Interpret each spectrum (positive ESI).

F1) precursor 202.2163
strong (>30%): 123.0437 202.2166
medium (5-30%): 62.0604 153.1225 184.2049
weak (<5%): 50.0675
Best ion formula, uncertain: C12H28NO+. Observed at 258 s.

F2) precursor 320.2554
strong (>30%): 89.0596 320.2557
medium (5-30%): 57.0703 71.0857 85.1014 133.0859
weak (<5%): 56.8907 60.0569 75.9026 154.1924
By mass alone: 133.0859 C6H13O3+, 89.0596 C4H9O2+, 85.1014 C6H13+, 71.0857 C5H11+, 57.0703 C4H9+. Often a marker: 133.0859 (polyethylene glycol unit), 89.0596 (polyethylene glycol unit); isomers are possible. Observed at 355 s.

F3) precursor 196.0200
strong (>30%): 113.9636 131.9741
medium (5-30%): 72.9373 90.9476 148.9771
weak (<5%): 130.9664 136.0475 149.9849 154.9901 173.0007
Likely inorganic or metal-containing ion. Confidence 0.80. Observed at 536 s.

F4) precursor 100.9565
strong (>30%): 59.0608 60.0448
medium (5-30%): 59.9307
No confident match or formula. Observed at 541 s.

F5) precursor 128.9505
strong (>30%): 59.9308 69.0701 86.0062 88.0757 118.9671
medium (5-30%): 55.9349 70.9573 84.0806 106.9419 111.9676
Likely inorganic or metal-containing ion. This scan alone may not settle the call. Confidence 0.78. Observed at 548 s.

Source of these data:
Organism or sample type: Homo sapiens
Mass spectrometer: Q Exactive
Clinical group: healthy baseline
Extract: methanol-water (4:1)
Sampling clock time: 8:05
Time: Visit2
Method: C18 positive mode Q Exactive
Material: blood plasma
Data set: ONR Primary - Human-Plasma
